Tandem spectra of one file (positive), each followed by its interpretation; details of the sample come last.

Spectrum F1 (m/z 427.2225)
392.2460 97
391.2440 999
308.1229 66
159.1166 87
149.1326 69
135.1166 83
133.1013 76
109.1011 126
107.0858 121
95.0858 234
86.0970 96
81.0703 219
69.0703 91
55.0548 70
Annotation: Low-mass fragments fit 159.1166 C12H15+, 149.1326 C11H17+, 135.1166 C10H15+, 133.1013 C10H13+, 109.1011 C8H13+, 107.0858 C8H11+, 95.0858 C7H11+, 86.0970 C5H12N+, 81.0703 C6H9+, 69.0703 C5H9+, 55.0548 C4H7+. tR 315 s.

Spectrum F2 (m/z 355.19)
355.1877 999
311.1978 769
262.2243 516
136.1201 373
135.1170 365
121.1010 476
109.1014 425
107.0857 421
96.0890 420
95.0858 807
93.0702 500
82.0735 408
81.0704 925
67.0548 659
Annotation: Low-mass fragments fit 135.1170 C10H15+, 109.1014 C8H13+, 107.0857 C8H11+, 95.0858 C7H11+, 93.0702 C7H9+, 81.0704 C6H9+, 67.0548 C5H7+. tR 315 s.

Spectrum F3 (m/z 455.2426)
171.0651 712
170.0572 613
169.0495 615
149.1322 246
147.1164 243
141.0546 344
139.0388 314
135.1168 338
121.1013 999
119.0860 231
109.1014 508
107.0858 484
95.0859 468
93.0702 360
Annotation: Low-mass fragments fit 149.1322 C11H17+, 141.0546 C7H9O3+, 139.0388 C7H7O3+, 135.1168 C10H15+, 119.0860 C9H11+, 109.1014 C8H13+, 107.0858 C8H11+, 95.0859 C7H11+, 93.0702 C7H9+. tR 320 s.

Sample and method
Source: Euphorbiaceae
Instrument: Q-Exactive Plus
Preparation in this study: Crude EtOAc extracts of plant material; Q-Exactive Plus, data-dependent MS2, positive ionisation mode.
Extract: ethyl acetate
Method: Q-Exactive Plus, ddMS2, positive mode
Material: plant crude extract
Setting: New Caledonia
Study: New Caledonian Euphorbiaceae part1
